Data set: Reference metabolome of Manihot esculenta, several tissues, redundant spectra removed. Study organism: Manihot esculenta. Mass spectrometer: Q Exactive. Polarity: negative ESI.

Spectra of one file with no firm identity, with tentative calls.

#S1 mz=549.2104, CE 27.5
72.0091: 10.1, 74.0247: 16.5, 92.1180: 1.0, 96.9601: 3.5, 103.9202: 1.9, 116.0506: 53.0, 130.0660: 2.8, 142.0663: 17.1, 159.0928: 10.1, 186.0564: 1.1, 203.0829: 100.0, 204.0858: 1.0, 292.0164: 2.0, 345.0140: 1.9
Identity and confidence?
By mass alone: 159.0928 C10H11N2-, 142.0663 C10H8N-, 116.0506 C8H6N-, 74.0247 C2H4NO2-, 72.0091 C2H2NO2-. Tentative formulas, best first: C27H29N6O7- (90% of fragment height). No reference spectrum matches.

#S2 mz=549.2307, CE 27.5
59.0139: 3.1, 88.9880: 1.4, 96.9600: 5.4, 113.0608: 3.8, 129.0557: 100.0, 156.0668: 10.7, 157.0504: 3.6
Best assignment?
By mass alone: 156.0668 C7H10NO3-, 129.0557 C6H9O3-. Tentative formulas, best first: C24H41N2O8S2- (100% of fragment height). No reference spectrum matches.

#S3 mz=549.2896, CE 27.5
59.0138: 0.5, 61.9882: 1.2, 79.9573: 5.4, 95.9522: 2.4, 96.9600: 14.7 HO4S-, 219.0704: 0.5, 323.1329: 1.6 C17H23O4S-, 349.1481: 3.8 C19H25O4S-, 364.1717: 1.9 C20H28O4S-•, 365.1786: 4.3 C20H29O4S-, 379.1964: 1.5, 407.3309: 2.4 C29H43O-, 451.3200: 1.5 C30H43O3- (H2O4S lost), 475.2511: 1.3 C27H39O5S- (C3H6O2 lost), 489.2679: 13.6 C28H41O5S- (C2H4O2 lost), 505.2998: 3.1 C29H45O5S- (CO2 lost), 549.2896: 100.0 precursor
Best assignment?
Tentative composition C30H45O7S-.
